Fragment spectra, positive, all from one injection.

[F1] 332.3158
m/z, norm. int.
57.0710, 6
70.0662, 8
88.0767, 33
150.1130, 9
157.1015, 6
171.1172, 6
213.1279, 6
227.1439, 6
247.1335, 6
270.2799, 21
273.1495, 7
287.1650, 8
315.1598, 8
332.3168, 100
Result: Best ion formula, uncertain: C19H42NO3+. Observed at 499 s.

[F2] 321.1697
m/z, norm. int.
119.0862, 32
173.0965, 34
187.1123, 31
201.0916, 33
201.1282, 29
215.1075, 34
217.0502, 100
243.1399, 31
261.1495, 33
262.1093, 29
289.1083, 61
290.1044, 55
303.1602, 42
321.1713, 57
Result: C18H25O5+; most likely C18H24O5 as [M+H]+. No structure assigned. Confidence 0.83. Observed at 507 s.
Assigned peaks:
- 321.1713 precursor
- 303.1602 C18H23O4+ loss of H2O
- 261.1495 C16H21O3+ loss of C2H4O2
- 243.1399 C16H19O2+ loss of C2H6O3
- 215.1075 C14H15O2+
- 201.1282 C14H17O+
- 201.0916 C13H13O2+
- 187.1123 C13H15O+
- 173.0965 C12H13O+
- 119.0862 C9H11+

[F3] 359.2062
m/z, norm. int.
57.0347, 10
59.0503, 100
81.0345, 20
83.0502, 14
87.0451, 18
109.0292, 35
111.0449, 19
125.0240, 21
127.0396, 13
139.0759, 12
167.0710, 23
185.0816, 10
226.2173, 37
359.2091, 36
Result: C18H31O7+; most likely C18H30O7 as [M+H]+. No structure assigned. Confidence 0.71. Observed at 509 s.
Assigned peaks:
- 359.2091 precursor
- 185.0816 C9H13O4+
- 167.0710 C9H11O3+
- 139.0759 C8H11O2+
- 127.0396 C6H7O3+
- 125.0240 C6H5O3+
- 111.0449 C6H7O2+
- 109.0292 C6H5O2+
- 87.0451 C4H7O2+
- 83.0502 C5H7O+
- 81.0345 C5H5O+
- 59.0503 C3H7O+
- 57.0347 C3H5O+

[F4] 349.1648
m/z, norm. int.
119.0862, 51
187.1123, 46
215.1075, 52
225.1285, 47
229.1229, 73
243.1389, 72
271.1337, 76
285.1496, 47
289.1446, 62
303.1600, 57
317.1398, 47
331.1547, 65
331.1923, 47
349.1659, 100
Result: C19H25O6+; most likely C19H24O6 as [M+H]+. No structure assigned. Confidence 0.72. Observed at 492 s.
Assigned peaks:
- 349.1659 precursor
- 317.1398 C18H21O5+ loss of CH4O
- 289.1446 C17H21O4+ loss of C2H4O2
- 285.1496 C18H21O3+ loss of CH2O2 + H2O
- 271.1337 C17H19O3+ loss of C2H6O3
- 243.1389 C16H19O2+
- 229.1229 C15H17O2+
- 225.1285 C16H17O+
- 215.1075 C14H15O2+
- 187.1123 C13H15O+
- 119.0862 C9H11+

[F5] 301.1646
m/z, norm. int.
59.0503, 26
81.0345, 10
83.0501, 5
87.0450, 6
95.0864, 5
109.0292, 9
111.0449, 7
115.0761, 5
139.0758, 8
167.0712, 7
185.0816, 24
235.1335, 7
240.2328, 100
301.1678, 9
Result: Best ion formula, uncertain: C15H25O6+. Much of the strong signal is not assigned to this ion. Observed at 495 s.

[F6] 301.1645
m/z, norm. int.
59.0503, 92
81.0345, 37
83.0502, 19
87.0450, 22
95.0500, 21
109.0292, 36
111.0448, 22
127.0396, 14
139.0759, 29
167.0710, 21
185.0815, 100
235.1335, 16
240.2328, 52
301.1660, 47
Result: C15H25O6+; most likely C15H24O6 as [M+H]+. No structure assigned. Confidence 0.78. Observed at 506 s.
Possible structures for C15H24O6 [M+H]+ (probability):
- CC1(C)OC2C3OC(C)(C)OC3C3OC(C)(C)OC3C2O1 (0.14)
- C=CCOCC1OC2OC(C)(C)OC2C2OC(C)(C)OC12 (0.04)
- not listed (0.82)
Assigned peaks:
- 301.1660 precursor
- 235.1335 C14H19O3+ loss of CH6O3
- 185.0815 C9H13O4+
- 167.0710 C9H11O3+
- 139.0759 C8H11O2+
- 127.0396 C6H7O3+
- 111.0448 C6H7O2+
- 109.0292 C6H5O2+
- 95.0500 C6H7O+
- 87.0450 C4H7O2+
- 83.0502 C5H7O+
- 81.0345 C5H5O+
- 59.0503 C3H7O+

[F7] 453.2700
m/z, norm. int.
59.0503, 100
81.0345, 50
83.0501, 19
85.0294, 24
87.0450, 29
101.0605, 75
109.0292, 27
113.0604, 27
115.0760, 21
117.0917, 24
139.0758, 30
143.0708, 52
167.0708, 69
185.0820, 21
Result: C21H41O10+; most likely C21H40O10 as [M+H]+. No structure assigned. Confidence 0.76. Observed at 502 s.
Assigned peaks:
- 185.0820 C9H13O4+
- 167.0708 C9H11O3+
- 143.0708 C7H11O3+
- 139.0758 C8H11O2+
- 117.0917 C6H13O2+
- 115.0760 C6H11O2+
- 113.0604 C6H9O2+
- 109.0292 C6H5O2+
- 101.0605 C5H9O2+
- 87.0450 C4H7O2+
- 85.0294 C4H5O2+
- 83.0501 C5H7O+
- 81.0345 C5H5O+
- 59.0503 C3H7O+

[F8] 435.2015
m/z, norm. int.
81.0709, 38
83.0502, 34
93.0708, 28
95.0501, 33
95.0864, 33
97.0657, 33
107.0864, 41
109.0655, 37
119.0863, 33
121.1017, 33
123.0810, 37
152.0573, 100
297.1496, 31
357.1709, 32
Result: C23H31O8+; most likely C23H30O8 as [M+H]+. No structure assigned. Confidence 0.82. Observed at 511 s.
Assigned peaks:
- 357.1709 C21H25O5+ loss of C2H6O3
- 297.1496 C19H21O3+
- 119.0863 C9H11+
- 109.0655 C7H9O+
- 107.0864 C8H11+
- 97.0657 C6H9O+
- 95.0864 C7H11+
- 95.0501 C6H7O+
- 93.0708 C7H9+
- 83.0502 C5H7O+
- 81.0709 C6H9+

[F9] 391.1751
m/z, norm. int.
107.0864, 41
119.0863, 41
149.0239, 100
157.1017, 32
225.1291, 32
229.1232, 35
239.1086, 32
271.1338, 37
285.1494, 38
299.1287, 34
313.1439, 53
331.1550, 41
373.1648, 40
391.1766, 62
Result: C21H27O7+; most likely C21H26O7 as [M+H]+. No structure assigned. Confidence 0.83. Observed at 490 s.
Assigned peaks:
- 391.1766 precursor
- 271.1338 C17H19O3+
- 239.1086 C16H15O2+
- 229.1232 C15H17O2+
- 225.1291 C16H17O+
- 157.1017 C12H13+
- 149.0239 C8H5O3+
- 119.0863 C9H11+
- 107.0864 C8H11+

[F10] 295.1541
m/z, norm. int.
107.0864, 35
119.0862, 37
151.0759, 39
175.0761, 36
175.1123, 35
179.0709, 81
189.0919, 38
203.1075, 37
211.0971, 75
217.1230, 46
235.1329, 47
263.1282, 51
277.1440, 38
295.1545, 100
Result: C16H23O5+; most likely C16H22O5 as [M+H]+. No structure assigned. Confidence 0.76. Observed at 491 s.
Assigned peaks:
- 295.1545 precursor
- 217.1230 C14H17O2+ loss of C2H6O3
- 211.0971 C11H15O4+ loss of C5H8O
- 203.1075 C13H15O2+ loss of C3H8O3
- 189.0919 C12H13O2+
- 179.0709 C10H11O3+
- 175.1123 C12H15O+
- 175.0761 C11H11O2+
- 151.0759 C9H11O2+
- 119.0862 C9H11+
- 107.0864 C8H11+

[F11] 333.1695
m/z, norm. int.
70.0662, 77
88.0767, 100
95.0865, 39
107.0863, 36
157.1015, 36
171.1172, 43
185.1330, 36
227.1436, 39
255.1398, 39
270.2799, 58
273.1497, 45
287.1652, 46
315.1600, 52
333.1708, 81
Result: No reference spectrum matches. No confident formula. Precursor loses H2O to 315.1600, CH2O2 to 287.1652, C2H4O2 to 273.1497, C6H10O5 to 171.1172. Small ions: 107.0863 C8H11+, 95.0865 C7H11+, 88.0767 C4H10NO+. Observed at 504 s.

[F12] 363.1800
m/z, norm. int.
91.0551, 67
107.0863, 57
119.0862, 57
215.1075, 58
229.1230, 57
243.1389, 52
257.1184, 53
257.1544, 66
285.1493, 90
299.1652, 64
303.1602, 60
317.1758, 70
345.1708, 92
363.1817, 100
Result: C20H27O6+; most likely C20H26O6 as [M+H]+. No structure assigned. Confidence 0.83. Observed at 492 s.
Assigned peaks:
- 363.1817 precursor
- 317.1758 C19H25O4+ loss of CH2O2
- 303.1602 C18H23O4+ loss of C2H4O2
- 299.1652 C19H23O3+ loss of CH2O2 + H2O
- 257.1544 C17H21O2+
- 257.1184 C16H17O3+
- 243.1389 C16H19O2+
- 229.1230 C15H17O2+
- 215.1075 C14H15O2+
- 119.0862 C9H11+
- 107.0863 C8H11+
- 91.0551 C7H7+

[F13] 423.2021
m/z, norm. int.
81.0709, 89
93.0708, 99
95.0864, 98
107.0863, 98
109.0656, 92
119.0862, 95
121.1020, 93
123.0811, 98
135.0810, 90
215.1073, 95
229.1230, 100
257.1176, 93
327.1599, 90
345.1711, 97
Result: Best ion formula, uncertain: C22H31O8+. Another ion of the same compound would help confirm this. Confidence 0.85. Observed at 492 s.
Assigned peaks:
- 345.1711 C20H25O5+ loss of C2H6O3
- 229.1230 C15H17O2+
- 215.1073 C14H15O2+
- 119.0862 C9H11+
- 109.0656 C7H9O+
- 107.0863 C8H11+
- 95.0864 C7H11+
- 93.0708 C7H9+
- 81.0709 C6H9+

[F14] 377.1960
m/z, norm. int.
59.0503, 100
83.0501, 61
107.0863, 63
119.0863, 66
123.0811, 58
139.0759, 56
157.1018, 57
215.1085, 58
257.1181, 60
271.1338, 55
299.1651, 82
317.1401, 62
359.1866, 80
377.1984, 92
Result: C21H29O6+; most likely C21H28O6 as [M+H]+. No structure assigned. Confidence 0.83. Observed at 516 s.
Assigned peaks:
- 377.1984 precursor
- 359.1866 C21H27O5+ loss of H2O
- 317.1401 C18H21O5+ loss of C3H8O
- 271.1338 C17H19O3+
- 257.1181 C16H17O3+
- 215.1085 C14H15O2+
- 157.1018 C12H13+
- 139.0759 C8H11O2+
- 119.0863 C9H11+
- 107.0863 C8H11+
- 83.0501 C5H7O+
- 59.0503 C3H7O+

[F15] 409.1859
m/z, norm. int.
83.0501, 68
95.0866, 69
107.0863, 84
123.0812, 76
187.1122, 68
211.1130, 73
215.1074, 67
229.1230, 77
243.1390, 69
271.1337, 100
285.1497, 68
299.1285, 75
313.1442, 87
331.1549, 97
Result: C21H29O8+; most likely C21H28O8 as [M+H]+. No structure assigned. Confidence 0.84. Observed at 491 s.
Assigned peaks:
- 285.1497 C18H21O3+
- 271.1337 C17H19O3+
- 243.1390 C16H19O2+
- 229.1230 C15H17O2+
- 215.1074 C14H15O2+
- 211.1130 C15H15O+
- 187.1122 C13H15O+
- 107.0863 C8H11+
- 95.0866 C7H11+
- 83.0501 C5H7O+

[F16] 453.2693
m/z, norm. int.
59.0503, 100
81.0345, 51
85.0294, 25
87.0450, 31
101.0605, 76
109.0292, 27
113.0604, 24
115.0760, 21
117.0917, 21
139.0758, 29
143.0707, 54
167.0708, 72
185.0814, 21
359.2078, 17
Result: C21H41O10+; most likely C21H40O10 as [M+H]+. No structure assigned. Confidence 0.77. Observed at 513 s.
Assigned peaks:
- 359.2078 C18H31O7+ loss of C3H10O3
- 185.0814 C9H13O4+
- 167.0708 C9H11O3+
- 143.0707 C7H11O3+
- 139.0758 C8H11O2+
- 117.0917 C6H13O2+
- 115.0760 C6H11O2+
- 113.0604 C6H9O2+
- 109.0292 C6H5O2+
- 101.0605 C5H9O2+
- 87.0450 C4H7O2+
- 85.0294 C4H5O2+
- 81.0345 C5H5O+
- 59.0503 C3H7O+

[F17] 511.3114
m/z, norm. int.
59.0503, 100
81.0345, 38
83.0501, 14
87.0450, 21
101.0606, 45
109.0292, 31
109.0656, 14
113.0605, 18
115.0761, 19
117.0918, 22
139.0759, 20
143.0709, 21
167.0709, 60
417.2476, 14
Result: Best ion formula, uncertain: C24H47O11+. Confidence 0.58. Observed at 503 s.
Assigned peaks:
- 167.0709 C9H11O3+
- 143.0709 C7H11O3+
- 139.0759 C8H11O2+
- 117.0918 C6H13O2+
- 115.0761 C6H11O2+
- 113.0605 C6H9O2+
- 109.0656 C7H9O+
- 109.0292 C6H5O2+
- 101.0606 C5H9O2+
- 87.0450 C4H7O2+
- 83.0501 C5H7O+
- 81.0345 C5H5O+
- 59.0503 C3H7O+

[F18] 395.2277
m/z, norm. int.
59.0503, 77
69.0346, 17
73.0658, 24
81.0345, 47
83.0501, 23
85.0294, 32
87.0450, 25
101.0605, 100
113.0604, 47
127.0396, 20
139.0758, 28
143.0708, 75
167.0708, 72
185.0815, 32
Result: Best ion formula, uncertain: C18H35O9+. Confidence 0.59. Observed at 505 s.
Assigned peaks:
- 185.0815 C9H13O4+
- 167.0708 C9H11O3+
- 143.0708 C7H11O3+
- 139.0758 C8H11O2+
- 127.0396 C6H7O3+
- 113.0604 C6H9O2+
- 101.0605 C5H9O2+
- 87.0450 C4H7O2+
- 85.0294 C4H5O2+
- 83.0501 C5H7O+
- 81.0345 C5H5O+
- 73.0658 C4H9O+
- 69.0346 C4H5O+
- 59.0503 C3H7O+

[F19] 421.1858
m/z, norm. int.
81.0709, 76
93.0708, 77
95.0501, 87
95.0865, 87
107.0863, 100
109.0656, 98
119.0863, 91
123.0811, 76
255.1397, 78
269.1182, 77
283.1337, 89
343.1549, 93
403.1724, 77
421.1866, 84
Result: C22H29O8+; most likely C22H28O8 as [M+H]+. No structure assigned. Confidence 0.86. Observed at 496 s.
Assigned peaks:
- 421.1866 precursor
- 269.1182 C17H17O3+
- 255.1397 C17H19O2+
- 119.0863 C9H11+
- 109.0656 C7H9O+
- 107.0863 C8H11+
- 95.0865 C7H11+
- 95.0501 C6H7O+
- 93.0708 C7H9+
- 81.0709 C6H9+

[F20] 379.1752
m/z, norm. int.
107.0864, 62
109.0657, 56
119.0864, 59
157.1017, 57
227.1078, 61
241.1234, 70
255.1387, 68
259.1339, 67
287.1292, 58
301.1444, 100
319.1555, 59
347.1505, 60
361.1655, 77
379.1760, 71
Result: C20H27O7+; most likely C20H26O7 as [M+H]+. No structure assigned. Confidence 0.87. Observed at 511 s.
Assigned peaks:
- 379.1760 precursor
- 347.1505 C19H23O6+ loss of CH4O
- 319.1555 C18H23O5+ loss of C2H4O2
- 287.1292 C17H19O4+ loss of C3H8O3
- 259.1339 C16H19O3+
- 255.1387 C17H19O2+
- 241.1234 C16H17O2+
- 227.1078 C15H15O2+
- 157.1017 C12H13+
- 119.0864 C9H11+
- 109.0657 C7H9O+
- 107.0864 C8H11+

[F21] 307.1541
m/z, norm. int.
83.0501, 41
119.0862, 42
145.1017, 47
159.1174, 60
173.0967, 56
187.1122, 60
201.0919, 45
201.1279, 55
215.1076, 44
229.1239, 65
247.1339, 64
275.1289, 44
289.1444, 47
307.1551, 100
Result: C17H23O5+; most likely C17H22O5 as [M+H]+. No structure assigned. Confidence 0.78. Observed at 489 s.
Assigned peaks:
- 307.1551 precursor
- 289.1444 C17H21O4+ loss of H2O
- 275.1289 C16H19O4+ loss of CH4O
- 247.1339 C15H19O3+ loss of C2H4O2
- 229.1239 C15H17O2+ loss of C2H6O3
- 215.1076 C14H15O2+ loss of C3H8O3
- 201.1279 C14H17O+
- 201.0919 C13H13O2+
- 187.1122 C13H15O+
- 173.0967 C12H13O+
- 159.1174 C12H15+
- 119.0862 C9H11+
- 83.0501 C5H7O+

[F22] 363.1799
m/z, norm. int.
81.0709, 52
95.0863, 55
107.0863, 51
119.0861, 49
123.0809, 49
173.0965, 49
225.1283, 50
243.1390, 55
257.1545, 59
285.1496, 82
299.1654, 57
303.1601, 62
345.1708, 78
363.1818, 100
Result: C20H27O6+; most likely C20H26O6 as [M+H]+. No structure assigned. Confidence 0.87. Observed at 506 s.
Assigned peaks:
- 363.1818 precursor
- 303.1601 C18H23O4+ loss of C2H4O2
- 299.1654 C19H23O3+ loss of CH2O2 + H2O
- 285.1496 C18H21O3+ loss of C2H6O3
- 257.1545 C17H21O2+
- 243.1390 C16H19O2+
- 225.1283 C16H17O+
- 173.0965 C12H13O+
- 119.0861 C9H11+
- 107.0863 C8H11+
- 95.0863 C7H11+
- 81.0709 C6H9+

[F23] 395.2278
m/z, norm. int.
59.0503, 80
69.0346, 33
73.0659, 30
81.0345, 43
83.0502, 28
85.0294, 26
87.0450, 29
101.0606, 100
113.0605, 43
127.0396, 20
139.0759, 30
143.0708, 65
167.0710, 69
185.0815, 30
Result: Best ion formula, uncertain: C18H35O9+. Confidence 0.59. Observed at 493 s.
Assigned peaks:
- 185.0815 C9H13O4+
- 167.0710 C9H11O3+
- 143.0708 C7H11O3+
- 139.0759 C8H11O2+
- 127.0396 C6H7O3+
- 113.0605 C6H9O2+
- 101.0606 C5H9O2+
- 87.0450 C4H7O2+
- 85.0294 C4H5O2+
- 83.0502 C5H7O+
- 81.0345 C5H5O+
- 73.0659 C4H9O+
- 69.0346 C4H5O+
- 59.0503 C3H7O+

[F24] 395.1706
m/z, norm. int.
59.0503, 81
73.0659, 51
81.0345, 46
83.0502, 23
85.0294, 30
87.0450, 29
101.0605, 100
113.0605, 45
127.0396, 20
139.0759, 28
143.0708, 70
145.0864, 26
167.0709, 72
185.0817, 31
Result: C20H27O8+; most likely C20H26O8 as [M+H]+. No structure assigned. Confidence 0.71. Observed at 499 s.
Assigned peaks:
- 185.0817 C9H13O4+
- 167.0709 C9H11O3+
- 143.0708 C7H11O3+
- 139.0759 C8H11O2+
- 127.0396 C6H7O3+
- 113.0605 C6H9O2+
- 101.0605 C5H9O2+
- 87.0450 C4H7O2+
- 85.0294 C4H5O2+
- 83.0502 C5H7O+
- 81.0345 C5H5O+
- 73.0659 C4H9O+
- 59.0503 C3H7O+

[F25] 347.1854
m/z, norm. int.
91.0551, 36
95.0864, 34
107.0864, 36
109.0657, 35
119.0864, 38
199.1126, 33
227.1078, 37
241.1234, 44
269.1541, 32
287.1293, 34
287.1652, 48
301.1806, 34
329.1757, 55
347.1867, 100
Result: Composition C20H27O5+; not identified further. Confidence 0.99. Observed at 511 s.
Assigned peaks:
- 347.1867 precursor
- 287.1652 C18H23O3+ loss of C2H4O2
- 287.1293 C17H19O4+ loss of C3H8O
- 241.1234 C16H17O2+
- 227.1078 C15H15O2+
- 199.1126 C14H15O+
- 119.0864 C9H11+
- 109.0657 C7H9O+
- 107.0864 C8H11+
- 95.0864 C7H11+
- 91.0551 C7H7+

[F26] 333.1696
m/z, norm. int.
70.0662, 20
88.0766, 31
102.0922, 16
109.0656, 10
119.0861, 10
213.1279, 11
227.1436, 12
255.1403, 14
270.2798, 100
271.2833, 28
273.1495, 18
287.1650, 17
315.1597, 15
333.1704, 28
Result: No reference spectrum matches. No confident formula. Precursor loses CH2O2 to 287.1650, C2H4O2 to 273.1495. Small ions: 119.0861 C9H11+, 109.0656 C7H9O+, 102.0922 C5H12NO+, 88.0766 C4H10NO+. Observed at 516 s.

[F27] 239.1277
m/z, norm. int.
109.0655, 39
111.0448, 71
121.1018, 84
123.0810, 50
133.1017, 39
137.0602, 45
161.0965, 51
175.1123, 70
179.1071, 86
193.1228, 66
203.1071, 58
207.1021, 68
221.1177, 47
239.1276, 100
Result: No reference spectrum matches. No confident formula. Precursor loses CH4O to 207.1021, CH2O2 to 193.1228, C2H4O2 to 179.1071, CH2O2 + H2O to 175.1123. Small ions: 111.0448 C6H7O2+, 109.0655 C7H9O+. Observed at 514 s.

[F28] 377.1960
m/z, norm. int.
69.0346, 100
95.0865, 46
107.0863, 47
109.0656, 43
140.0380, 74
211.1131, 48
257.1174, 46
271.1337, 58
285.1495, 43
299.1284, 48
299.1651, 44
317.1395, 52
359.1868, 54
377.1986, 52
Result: C21H29O6+; most likely C21H28O6 as [M+H]+. No structure assigned. Confidence 0.70. Observed at 494 s.
Assigned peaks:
- 377.1986 precursor
- 359.1868 C21H27O5+ loss of H2O
- 317.1395 C18H21O5+ loss of C3H8O
- 285.1495 C18H21O3+ loss of C3H8O3
- 271.1337 C17H19O3+
- 211.1131 C15H15O+
- 109.0656 C7H9O+
- 107.0863 C8H11+
- 95.0865 C7H11+
- 69.0346 C4H5O+

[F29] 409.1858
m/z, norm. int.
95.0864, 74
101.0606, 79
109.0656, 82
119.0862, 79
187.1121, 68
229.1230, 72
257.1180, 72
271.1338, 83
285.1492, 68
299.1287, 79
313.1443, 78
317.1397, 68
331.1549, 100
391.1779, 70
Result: C21H29O8+; most likely C21H28O8 as [M+H]+. No structure assigned. Confidence 0.95. Observed at 512 s.
Assigned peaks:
- 391.1779 C21H27O7+ loss of H2O
- 317.1397 C18H21O5+ loss of C3H8O3
- 271.1338 C17H19O3+
- 257.1180 C16H17O3+
- 229.1230 C15H17O2+
- 187.1121 C13H15O+
- 119.0862 C9H11+
- 109.0656 C7H9O+
- 101.0606 C5H9O2+
- 95.0864 C7H11+

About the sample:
Listed for the study as a whole: Synechococcus, environmental samples
Mass spectrometer: Q Exactive
Run details: method: Pos mode, MS2
Data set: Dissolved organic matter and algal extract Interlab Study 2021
